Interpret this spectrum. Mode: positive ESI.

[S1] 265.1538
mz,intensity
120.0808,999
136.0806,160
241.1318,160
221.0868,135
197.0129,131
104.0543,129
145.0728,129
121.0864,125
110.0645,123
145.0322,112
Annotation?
Ion C14H21N2O3+, likely [M+H]+ of C14H20N2O3; structure open. Eluted at 149 s.

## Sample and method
Study organism: Pseudomonas aeruginosa group
Instrument: maXis
Setting: pH 5
Material: sputum culture in artificial CF medium
Health: cystic fibrosis
Dataset: WinCF pH Experiments
